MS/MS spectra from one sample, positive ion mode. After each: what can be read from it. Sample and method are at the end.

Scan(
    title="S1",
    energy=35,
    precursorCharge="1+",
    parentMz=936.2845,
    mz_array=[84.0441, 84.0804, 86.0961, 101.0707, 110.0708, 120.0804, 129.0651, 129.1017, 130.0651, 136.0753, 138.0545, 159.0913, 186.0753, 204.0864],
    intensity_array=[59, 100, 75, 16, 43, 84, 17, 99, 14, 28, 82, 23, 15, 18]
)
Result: Small ions: 159.0913 C10H11N2+, 138.0545 C7H8NO2+, 136.0753 C8H10NO+, 130.0651 C9H8N+, 129.1017 C6H13N2O+, 129.0651 C5H9N2O2+, 120.0804 C8H10N+, 110.0708 C5H8N3+, 101.0707 C4H9N2O+, 86.0961 C5H12N+, 84.0804 C5H10N+, 84.0441 C4H6NO+. Commonly read as 159.0913 (tryptophan immonium), 136.0753 (tyrosine immonium), 120.0804 (phenylalanine immonium), though other structures fit. Retention 477 s.

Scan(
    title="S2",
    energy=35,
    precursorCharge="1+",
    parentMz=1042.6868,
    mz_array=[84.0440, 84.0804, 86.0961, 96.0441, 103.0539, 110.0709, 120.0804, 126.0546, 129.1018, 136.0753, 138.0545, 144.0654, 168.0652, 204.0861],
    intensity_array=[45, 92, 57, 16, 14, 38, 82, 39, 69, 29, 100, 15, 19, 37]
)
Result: Small ions: 168.0652 C8H10NO3+, 144.0654 C6H10NO3+, 138.0545 C7H8NO2+, 136.0753 C8H10NO+, 129.1018 C6H13N2O+, 126.0546 C6H8NO2+, 120.0804 C8H10N+, 110.0709 C5H8N3+, 103.0539 C8H7+, 96.0441 C5H6NO+, 86.0961 C5H12N+, 84.0804 C5H10N+, 84.0440 C4H6NO+. Commonly read as 136.0753 (tyrosine immonium), 120.0804 (phenylalanine immonium), 110.0709 (histidine immonium), though other structures fit. Retention 477 s.

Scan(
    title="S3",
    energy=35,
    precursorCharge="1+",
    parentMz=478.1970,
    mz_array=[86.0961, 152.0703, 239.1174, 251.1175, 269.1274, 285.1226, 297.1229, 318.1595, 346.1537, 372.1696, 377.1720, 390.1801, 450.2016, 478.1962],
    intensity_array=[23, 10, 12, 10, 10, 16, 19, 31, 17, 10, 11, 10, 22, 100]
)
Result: Ion C26H28N3O6+, likely [M+H]+ of C26H27N3O6; structure open. Likely class: Tetrapyrroles and derivatives. Retention 478 s.
Fragment ions: m/z 478.1962 C26H28N3O6+ precursor; m/z 450.2016 C25H28N3O5+ loss of CO; m/z 390.1801 C23H24N3O3+ loss of C3H4O3; m/z 377.1720 C22H23N3O3+•; m/z 372.1696 C23H22N3O2+ loss of C3H6O4; m/z 346.1537 C21H20N3O2+ loss of C5H8O4; m/z 318.1595 C20H20N3O+ loss of C6H8O5; m/z 297.1229 C17H17N2O3+ loss of C9H11NO3; m/z 285.1226 C16H17N2O3+ loss of C10H11NO3; m/z 269.1274 C16H17N2O2+; m/z 251.1175 C16H15N2O+; m/z 239.1174 C15H15N2O+; m/z 152.0703 C8H10NO2+; m/z 86.0961 C5H12N+

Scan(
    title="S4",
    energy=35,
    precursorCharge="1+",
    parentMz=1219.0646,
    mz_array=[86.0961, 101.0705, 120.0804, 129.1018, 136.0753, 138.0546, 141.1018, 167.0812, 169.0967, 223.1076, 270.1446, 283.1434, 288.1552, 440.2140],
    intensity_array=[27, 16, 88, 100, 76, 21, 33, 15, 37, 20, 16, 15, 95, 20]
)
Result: Small ions: 169.0967 C8H13N2O2+, 167.0812 C8H11N2O2+, 141.1018 C7H13N2O+, 138.0546 C7H8NO2+, 136.0753 C8H10NO+, 129.1018 C6H13N2O+, 120.0804 C8H10N+, 101.0705 C4H9N2O+, 86.0961 C5H12N+. Commonly read as 136.0753 (tyrosine immonium), 120.0804 (phenylalanine immonium), 86.0961 (leucine or isoleucine immonium), though other structures fit. The spectrum may be mixed. Retention 479 s.

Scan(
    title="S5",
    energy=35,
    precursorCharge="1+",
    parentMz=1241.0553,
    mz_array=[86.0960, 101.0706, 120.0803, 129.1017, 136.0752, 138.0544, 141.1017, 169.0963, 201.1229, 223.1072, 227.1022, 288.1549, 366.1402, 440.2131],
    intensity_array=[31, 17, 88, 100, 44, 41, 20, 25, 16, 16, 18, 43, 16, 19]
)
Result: Small ions: 169.0963 C8H13N2O2+, 141.1017 C7H13N2O+, 138.0544 C7H8NO2+, 136.0752 C8H10NO+, 129.1017 C6H13N2O+, 120.0803 C8H10N+, 101.0706 C4H9N2O+, 86.0960 C5H12N+. Commonly read as 136.0752 (tyrosine immonium), 120.0803 (phenylalanine immonium), 86.0960 (leucine or isoleucine immonium), though other structures fit. Retention 479 s.

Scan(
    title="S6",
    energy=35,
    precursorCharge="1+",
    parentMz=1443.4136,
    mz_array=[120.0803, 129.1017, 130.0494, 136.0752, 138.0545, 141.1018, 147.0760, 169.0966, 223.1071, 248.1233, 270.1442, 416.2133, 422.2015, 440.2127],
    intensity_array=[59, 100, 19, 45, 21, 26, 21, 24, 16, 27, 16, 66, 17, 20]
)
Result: Small ions: 169.0966 C8H13N2O2+, 147.0760 C5H11N2O3+, 141.1018 C7H13N2O+, 138.0545 C7H8NO2+, 136.0752 C8H10NO+, 130.0494 C5H8NO3+, 129.1017 C6H13N2O+, 120.0803 C8H10N+. Commonly read as 136.0752 (tyrosine immonium), 120.0803 (phenylalanine immonium), though other structures fit. The spectrum may be mixed. Retention 479 s.

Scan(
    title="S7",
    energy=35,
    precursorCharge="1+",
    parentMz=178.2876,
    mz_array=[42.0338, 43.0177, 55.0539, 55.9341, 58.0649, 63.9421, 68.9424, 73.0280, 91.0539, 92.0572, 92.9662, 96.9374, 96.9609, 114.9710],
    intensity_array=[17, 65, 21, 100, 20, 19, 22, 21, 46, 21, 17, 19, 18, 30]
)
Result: No annotation. Retention 480 s.

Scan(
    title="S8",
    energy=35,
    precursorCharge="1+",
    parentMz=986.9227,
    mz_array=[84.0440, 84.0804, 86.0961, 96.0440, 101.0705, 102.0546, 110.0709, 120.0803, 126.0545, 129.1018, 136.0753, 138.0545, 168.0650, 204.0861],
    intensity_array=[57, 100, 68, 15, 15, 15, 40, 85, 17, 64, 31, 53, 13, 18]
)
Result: Small ions: 168.0650 C8H10NO3+, 138.0545 C7H8NO2+, 136.0753 C8H10NO+, 129.1018 C6H13N2O+, 126.0545 C6H8NO2+, 120.0803 C8H10N+, 110.0709 C5H8N3+, 102.0546 C4H8NO2+, 101.0705 C4H9N2O+, 96.0440 C5H6NO+, 86.0961 C5H12N+, 84.0804 C5H10N+, 84.0440 C4H6NO+. Commonly read as 136.0753 (tyrosine immonium), 120.0803 (phenylalanine immonium), 110.0709 (histidine immonium), though other structures fit. Retention 480 s.

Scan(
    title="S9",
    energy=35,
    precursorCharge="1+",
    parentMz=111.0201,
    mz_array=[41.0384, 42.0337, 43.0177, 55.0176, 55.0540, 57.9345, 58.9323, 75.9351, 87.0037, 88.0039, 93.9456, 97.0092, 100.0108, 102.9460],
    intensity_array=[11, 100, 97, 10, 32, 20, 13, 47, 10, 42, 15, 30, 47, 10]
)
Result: Small ions: 55.0176 C3H3O+, 43.0177 C2H3O+. Retention 481 s.

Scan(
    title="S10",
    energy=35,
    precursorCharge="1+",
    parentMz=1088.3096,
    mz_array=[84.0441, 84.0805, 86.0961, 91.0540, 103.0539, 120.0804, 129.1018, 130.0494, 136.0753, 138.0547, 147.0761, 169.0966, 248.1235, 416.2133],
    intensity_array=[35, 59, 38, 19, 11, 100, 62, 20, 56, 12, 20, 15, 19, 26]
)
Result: Small ions: 169.0966 C8H13N2O2+, 147.0761 C5H11N2O3+, 138.0547 C7H8NO2+, 136.0753 C8H10NO+, 130.0494 C5H8NO3+, 129.1018 C6H13N2O+, 120.0804 C8H10N+, 103.0539 C8H7+, 91.0540 C7H7+, 86.0961 C5H12N+, 84.0805 C5H10N+, 84.0441 C4H6NO+. Commonly read as 136.0753 (tyrosine immonium), 120.0804 (phenylalanine immonium), 91.0540 (benzyl or tropylium), though other structures fit. Retention 481 s.

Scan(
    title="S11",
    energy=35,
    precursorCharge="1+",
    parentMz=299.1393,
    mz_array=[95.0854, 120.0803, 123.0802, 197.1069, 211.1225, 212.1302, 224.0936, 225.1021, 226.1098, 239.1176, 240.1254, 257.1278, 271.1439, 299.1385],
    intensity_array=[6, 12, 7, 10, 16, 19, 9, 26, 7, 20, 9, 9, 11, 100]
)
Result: Tentative composition C17H19N2O3+. Retention 481 s.
Fragment ions: m/z 299.1385 C17H19N2O3+ precursor; m/z 271.1439 C16H19N2O2+ loss of CO; m/z 257.1278 C15H17N2O2+ loss of C2H2O; m/z 240.1254 C15H16N2O+•; m/z 239.1176 C15H15N2O+ loss of C2H4O2; m/z 226.1098 C14H14N2O+•; m/z 225.1021 C14H13N2O+ loss of C3H6O2; m/z 224.0936 C14H12N2O+•; m/z 212.1302 C14H16N2+•; m/z 211.1225 C14H15N2+ loss of C3H4O3; m/z 197.1069 C13H13N2+ loss of C4H6O3; m/z 123.0802 C8H11O+ loss of C9H8N2O2; m/z 120.0803 C8H10N+ loss of C9H9NO3; m/z 95.0854 C7H11+

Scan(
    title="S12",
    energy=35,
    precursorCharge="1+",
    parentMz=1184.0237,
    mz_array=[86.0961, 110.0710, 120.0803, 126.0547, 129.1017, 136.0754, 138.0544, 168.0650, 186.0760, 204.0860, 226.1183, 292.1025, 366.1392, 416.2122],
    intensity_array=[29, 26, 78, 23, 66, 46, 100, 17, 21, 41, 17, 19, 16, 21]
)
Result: Small ions: 168.0650 C8H10NO3+, 138.0544 C7H8NO2+, 136.0754 C8H10NO+, 129.1017 C6H13N2O+, 126.0547 C6H8NO2+, 120.0803 C8H10N+, 110.0710 C5H8N3+, 86.0961 C5H12N+. Commonly read as 136.0754 (tyrosine immonium), 120.0803 (phenylalanine immonium), 110.0710 (histidine immonium), though other structures fit. Retention 481 s.

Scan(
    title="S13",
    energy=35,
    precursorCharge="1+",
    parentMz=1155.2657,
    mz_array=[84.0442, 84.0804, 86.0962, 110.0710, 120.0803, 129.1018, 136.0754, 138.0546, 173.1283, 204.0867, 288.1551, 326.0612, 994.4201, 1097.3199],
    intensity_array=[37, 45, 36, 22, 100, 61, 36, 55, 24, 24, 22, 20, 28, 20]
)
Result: Small ions: 173.1283 C8H17N2O2+, 138.0546 C7H8NO2+, 136.0754 C8H10NO+, 129.1018 C6H13N2O+, 120.0803 C8H10N+, 110.0710 C5H8N3+, 86.0962 C5H12N+, 84.0804 C5H10N+, 84.0442 C4H6NO+. Commonly read as 136.0754 (tyrosine immonium), 120.0803 (phenylalanine immonium), 110.0710 (histidine immonium), though other structures fit. Retention 481 s.

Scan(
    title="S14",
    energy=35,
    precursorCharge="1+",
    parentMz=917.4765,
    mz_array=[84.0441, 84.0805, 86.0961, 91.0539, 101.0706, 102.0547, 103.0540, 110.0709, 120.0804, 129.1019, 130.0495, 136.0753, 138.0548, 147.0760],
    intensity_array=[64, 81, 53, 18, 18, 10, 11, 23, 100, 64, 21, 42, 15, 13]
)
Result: Small ions: 147.0760 C5H11N2O3+, 138.0548 C7H8NO2+, 136.0753 C8H10NO+, 130.0495 C5H8NO3+, 129.1019 C6H13N2O+, 120.0804 C8H10N+, 110.0709 C5H8N3+, 103.0540 C8H7+, 102.0547 C4H8NO2+, 101.0706 C4H9N2O+, 91.0539 C7H7+, 86.0961 C5H12N+, 84.0805 C5H10N+, 84.0441 C4H6NO+. Commonly read as 136.0753 (tyrosine immonium), 120.0804 (phenylalanine immonium), 110.0709 (histidine immonium), though other structures fit. Retention 482 s.

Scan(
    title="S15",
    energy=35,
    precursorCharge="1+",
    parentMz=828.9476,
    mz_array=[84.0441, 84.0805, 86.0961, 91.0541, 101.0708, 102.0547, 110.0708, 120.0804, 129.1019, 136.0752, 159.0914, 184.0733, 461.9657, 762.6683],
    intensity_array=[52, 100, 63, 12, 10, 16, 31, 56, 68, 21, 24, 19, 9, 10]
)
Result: Small ions: 159.0914 C10H11N2+, 136.0752 C8H10NO+, 129.1019 C6H13N2O+, 120.0804 C8H10N+, 110.0708 C5H8N3+, 102.0547 C4H8NO2+, 101.0708 C4H9N2O+, 91.0541 C7H7+, 86.0961 C5H12N+, 84.0805 C5H10N+, 84.0441 C4H6NO+. Commonly read as 159.0914 (tryptophan immonium), 136.0752 (tyrosine immonium), 120.0804 (phenylalanine immonium), though other structures fit. Retention 482 s.

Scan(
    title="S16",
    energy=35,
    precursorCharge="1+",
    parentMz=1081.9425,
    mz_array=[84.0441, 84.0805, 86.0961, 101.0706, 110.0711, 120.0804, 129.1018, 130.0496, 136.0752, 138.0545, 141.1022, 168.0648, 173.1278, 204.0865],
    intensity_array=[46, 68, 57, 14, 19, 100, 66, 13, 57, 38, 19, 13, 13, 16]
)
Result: Small ions: 173.1278 C8H17N2O2+, 168.0648 C8H10NO3+, 141.1022 C7H13N2O+, 138.0545 C7H8NO2+, 136.0752 C8H10NO+, 130.0496 C5H8NO3+, 129.1018 C6H13N2O+, 120.0804 C8H10N+, 110.0711 C5H8N3+, 101.0706 C4H9N2O+, 86.0961 C5H12N+, 84.0805 C5H10N+, 84.0441 C4H6NO+. Commonly read as 136.0752 (tyrosine immonium), 120.0804 (phenylalanine immonium), 110.0711 (histidine immonium), though other structures fit. Retention 482 s.

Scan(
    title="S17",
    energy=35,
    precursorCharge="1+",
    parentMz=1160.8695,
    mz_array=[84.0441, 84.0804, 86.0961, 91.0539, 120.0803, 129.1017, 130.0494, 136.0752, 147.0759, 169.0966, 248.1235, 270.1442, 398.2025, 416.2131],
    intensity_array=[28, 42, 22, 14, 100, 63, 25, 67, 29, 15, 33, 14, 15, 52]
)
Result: Small ions: 169.0966 C8H13N2O2+, 147.0759 C5H11N2O3+, 136.0752 C8H10NO+, 130.0494 C5H8NO3+, 129.1017 C6H13N2O+, 120.0803 C8H10N+, 91.0539 C7H7+, 86.0961 C5H12N+, 84.0804 C5H10N+, 84.0441 C4H6NO+. Commonly read as 136.0752 (tyrosine immonium), 120.0803 (phenylalanine immonium), 86.0961 (leucine or isoleucine immonium), though other structures fit. The spectrum may be mixed. Retention 483 s.

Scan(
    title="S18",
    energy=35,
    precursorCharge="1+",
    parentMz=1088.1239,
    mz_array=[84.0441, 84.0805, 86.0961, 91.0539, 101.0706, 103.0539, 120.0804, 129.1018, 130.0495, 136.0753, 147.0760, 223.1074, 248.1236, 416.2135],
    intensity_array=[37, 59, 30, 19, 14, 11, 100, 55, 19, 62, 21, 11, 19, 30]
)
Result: Small ions: 147.0760 C5H11N2O3+, 136.0753 C8H10NO+, 130.0495 C5H8NO3+, 129.1018 C6H13N2O+, 120.0804 C8H10N+, 103.0539 C8H7+, 101.0706 C4H9N2O+, 91.0539 C7H7+, 86.0961 C5H12N+, 84.0805 C5H10N+, 84.0441 C4H6NO+. Commonly read as 136.0753 (tyrosine immonium), 120.0804 (phenylalanine immonium), 91.0539 (benzyl or tropylium), though other structures fit. The spectrum may be mixed. Retention 483 s.

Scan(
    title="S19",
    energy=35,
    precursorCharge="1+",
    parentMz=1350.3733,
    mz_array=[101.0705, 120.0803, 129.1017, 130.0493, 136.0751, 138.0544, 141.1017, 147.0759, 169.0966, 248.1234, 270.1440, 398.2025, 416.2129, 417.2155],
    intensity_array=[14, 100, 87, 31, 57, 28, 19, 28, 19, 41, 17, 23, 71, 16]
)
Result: Small ions: 169.0966 C8H13N2O2+, 147.0759 C5H11N2O3+, 141.1017 C7H13N2O+, 138.0544 C7H8NO2+, 136.0751 C8H10NO+, 130.0493 C5H8NO3+, 129.1017 C6H13N2O+, 120.0803 C8H10N+, 101.0705 C4H9N2O+. Commonly read as 136.0751 (tyrosine immonium), 120.0803 (phenylalanine immonium), though other structures fit. Retention 483 s.

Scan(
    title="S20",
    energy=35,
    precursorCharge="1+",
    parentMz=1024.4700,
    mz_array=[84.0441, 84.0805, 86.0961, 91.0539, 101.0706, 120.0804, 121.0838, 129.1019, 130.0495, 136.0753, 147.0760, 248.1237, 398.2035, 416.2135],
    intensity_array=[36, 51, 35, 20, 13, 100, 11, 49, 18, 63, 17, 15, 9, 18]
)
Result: Small ions: 147.0760 C5H11N2O3+, 136.0753 C8H10NO+, 130.0495 C5H8NO3+, 129.1019 C6H13N2O+, 120.0804 C8H10N+, 101.0706 C4H9N2O+, 91.0539 C7H7+, 86.0961 C5H12N+, 84.0805 C5H10N+, 84.0441 C4H6NO+. Commonly read as 136.0753 (tyrosine immonium), 120.0804 (phenylalanine immonium), 91.0539 (benzyl or tropylium), though other structures fit. The spectrum may be mixed. Retention 483 s.

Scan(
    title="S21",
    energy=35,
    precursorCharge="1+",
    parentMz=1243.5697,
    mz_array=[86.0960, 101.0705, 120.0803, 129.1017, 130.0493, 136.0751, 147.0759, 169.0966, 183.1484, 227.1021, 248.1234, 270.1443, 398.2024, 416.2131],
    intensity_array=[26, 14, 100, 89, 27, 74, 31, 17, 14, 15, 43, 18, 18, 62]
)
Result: Small ions: 169.0966 C8H13N2O2+, 147.0759 C5H11N2O3+, 136.0751 C8H10NO+, 130.0493 C5H8NO3+, 129.1017 C6H13N2O+, 120.0803 C8H10N+, 101.0705 C4H9N2O+, 86.0960 C5H12N+. Commonly read as 136.0751 (tyrosine immonium), 120.0803 (phenylalanine immonium), 86.0960 (leucine or isoleucine immonium), though other structures fit. The spectrum may be mixed. Retention 483 s.

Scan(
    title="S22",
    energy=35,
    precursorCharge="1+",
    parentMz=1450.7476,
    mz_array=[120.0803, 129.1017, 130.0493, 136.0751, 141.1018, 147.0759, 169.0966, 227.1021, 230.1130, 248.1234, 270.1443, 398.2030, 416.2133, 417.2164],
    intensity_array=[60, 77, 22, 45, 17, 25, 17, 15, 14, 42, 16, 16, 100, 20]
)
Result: Small ions: 169.0966 C8H13N2O2+, 147.0759 C5H11N2O3+, 141.1018 C7H13N2O+, 136.0751 C8H10NO+, 130.0493 C5H8NO3+, 129.1017 C6H13N2O+, 120.0803 C8H10N+. Commonly read as 136.0751 (tyrosine immonium), 120.0803 (phenylalanine immonium), though other structures fit. The spectrum may be mixed. Retention 484 s.

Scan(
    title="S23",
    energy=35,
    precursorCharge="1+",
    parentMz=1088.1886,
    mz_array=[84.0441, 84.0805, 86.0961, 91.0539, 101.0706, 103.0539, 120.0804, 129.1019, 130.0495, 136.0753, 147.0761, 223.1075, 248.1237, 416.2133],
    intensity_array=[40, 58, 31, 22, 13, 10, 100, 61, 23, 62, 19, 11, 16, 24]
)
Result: Small ions: 147.0761 C5H11N2O3+, 136.0753 C8H10NO+, 130.0495 C5H8NO3+, 129.1019 C6H13N2O+, 120.0804 C8H10N+, 103.0539 C8H7+, 101.0706 C4H9N2O+, 91.0539 C7H7+, 86.0961 C5H12N+, 84.0805 C5H10N+, 84.0441 C4H6NO+. Commonly read as 136.0753 (tyrosine immonium), 120.0804 (phenylalanine immonium), 91.0539 (benzyl or tropylium), though other structures fit. The spectrum may be mixed. Retention 484 s.

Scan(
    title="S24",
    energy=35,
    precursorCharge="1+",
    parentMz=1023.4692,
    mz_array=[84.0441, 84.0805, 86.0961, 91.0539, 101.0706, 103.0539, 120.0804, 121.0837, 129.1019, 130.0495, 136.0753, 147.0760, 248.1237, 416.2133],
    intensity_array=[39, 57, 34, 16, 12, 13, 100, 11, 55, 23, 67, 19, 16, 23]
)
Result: Small ions: 147.0760 C5H11N2O3+, 136.0753 C8H10NO+, 130.0495 C5H8NO3+, 129.1019 C6H13N2O+, 120.0804 C8H10N+, 103.0539 C8H7+, 101.0706 C4H9N2O+, 91.0539 C7H7+, 86.0961 C5H12N+, 84.0805 C5H10N+, 84.0441 C4H6NO+. Commonly read as 136.0753 (tyrosine immonium), 120.0804 (phenylalanine immonium), 91.0539 (benzyl or tropylium), though other structures fit. The spectrum may be mixed. Retention 484 s.

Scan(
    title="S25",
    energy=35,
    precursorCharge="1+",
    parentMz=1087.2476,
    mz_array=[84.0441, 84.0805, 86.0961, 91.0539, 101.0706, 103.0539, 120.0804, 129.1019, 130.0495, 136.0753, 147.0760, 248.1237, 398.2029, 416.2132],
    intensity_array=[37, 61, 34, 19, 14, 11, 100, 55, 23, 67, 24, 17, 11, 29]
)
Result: Small ions: 147.0760 C5H11N2O3+, 136.0753 C8H10NO+, 130.0495 C5H8NO3+, 129.1019 C6H13N2O+, 120.0804 C8H10N+, 103.0539 C8H7+, 101.0706 C4H9N2O+, 91.0539 C7H7+, 86.0961 C5H12N+, 84.0805 C5H10N+, 84.0441 C4H6NO+. Commonly read as 136.0753 (tyrosine immonium), 120.0804 (phenylalanine immonium), 91.0539 (benzyl or tropylium), though other structures fit. The spectrum may be mixed. Retention 484 s.

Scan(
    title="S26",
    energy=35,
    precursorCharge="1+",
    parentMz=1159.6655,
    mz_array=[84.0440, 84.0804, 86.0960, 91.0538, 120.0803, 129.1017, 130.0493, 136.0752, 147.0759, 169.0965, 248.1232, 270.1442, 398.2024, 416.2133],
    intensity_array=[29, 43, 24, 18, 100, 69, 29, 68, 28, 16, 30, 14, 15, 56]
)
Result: Small ions: 169.0965 C8H13N2O2+, 147.0759 C5H11N2O3+, 136.0752 C8H10NO+, 130.0493 C5H8NO3+, 129.1017 C6H13N2O+, 120.0803 C8H10N+, 91.0538 C7H7+, 86.0960 C5H12N+, 84.0804 C5H10N+, 84.0440 C4H6NO+. Commonly read as 136.0752 (tyrosine immonium), 120.0803 (phenylalanine immonium), 91.0538 (benzyl or tropylium), though other structures fit. The spectrum may be mixed. Retention 484 s.

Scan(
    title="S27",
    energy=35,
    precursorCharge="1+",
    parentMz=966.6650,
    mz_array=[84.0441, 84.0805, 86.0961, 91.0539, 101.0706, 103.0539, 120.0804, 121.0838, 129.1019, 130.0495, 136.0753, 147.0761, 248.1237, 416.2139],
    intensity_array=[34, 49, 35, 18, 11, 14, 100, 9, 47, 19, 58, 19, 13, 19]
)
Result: Small ions: 147.0761 C5H11N2O3+, 136.0753 C8H10NO+, 130.0495 C5H8NO3+, 129.1019 C6H13N2O+, 120.0804 C8H10N+, 103.0539 C8H7+, 101.0706 C4H9N2O+, 91.0539 C7H7+, 86.0961 C5H12N+, 84.0805 C5H10N+, 84.0441 C4H6NO+. Commonly read as 136.0753 (tyrosine immonium), 120.0804 (phenylalanine immonium), 91.0539 (benzyl or tropylium), though other structures fit. The spectrum may be mixed. Retention 484 s.

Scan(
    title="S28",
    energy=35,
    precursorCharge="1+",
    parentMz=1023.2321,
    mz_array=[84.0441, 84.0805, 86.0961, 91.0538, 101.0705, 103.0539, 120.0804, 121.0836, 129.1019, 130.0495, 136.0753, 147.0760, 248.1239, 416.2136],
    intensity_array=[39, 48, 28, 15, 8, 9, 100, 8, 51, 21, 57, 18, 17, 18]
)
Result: Small ions: 147.0760 C5H11N2O3+, 136.0753 C8H10NO+, 130.0495 C5H8NO3+, 129.1019 C6H13N2O+, 120.0804 C8H10N+, 103.0539 C8H7+, 101.0705 C4H9N2O+, 91.0538 C7H7+, 86.0961 C5H12N+, 84.0805 C5H10N+, 84.0441 C4H6NO+. Commonly read as 136.0753 (tyrosine immonium), 120.0804 (phenylalanine immonium), 91.0538 (benzyl or tropylium), though other structures fit. The spectrum may be mixed. Retention 484 s.

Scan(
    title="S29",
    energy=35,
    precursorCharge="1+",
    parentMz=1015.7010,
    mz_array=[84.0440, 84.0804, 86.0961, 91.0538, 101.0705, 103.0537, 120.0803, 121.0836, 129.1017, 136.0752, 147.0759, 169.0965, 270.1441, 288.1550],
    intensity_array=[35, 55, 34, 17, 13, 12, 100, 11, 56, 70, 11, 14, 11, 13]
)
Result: Small ions: 169.0965 C8H13N2O2+, 147.0759 C5H11N2O3+, 136.0752 C8H10NO+, 129.1017 C6H13N2O+, 120.0803 C8H10N+, 103.0537 C8H7+, 101.0705 C4H9N2O+, 91.0538 C7H7+, 86.0961 C5H12N+, 84.0804 C5H10N+, 84.0440 C4H6NO+. Commonly read as 136.0752 (tyrosine immonium), 120.0803 (phenylalanine immonium), 91.0538 (benzyl or tropylium), though other structures fit. The spectrum may be mixed. Retention 485 s.

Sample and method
Organism: Homo sapiens
Instrument: Thermo Orbitrap Fusion Lumos Tribrid
Treatment: CD19 CAR T cell therapy
Material: bone marrow serum
Method: reversed-phase positive
Time: day 28 after CAR T infusion
Clinical group: leukemia, long-term responder to CD19 CAR T therapy
Sample: sample source: Bone marrow serum
Data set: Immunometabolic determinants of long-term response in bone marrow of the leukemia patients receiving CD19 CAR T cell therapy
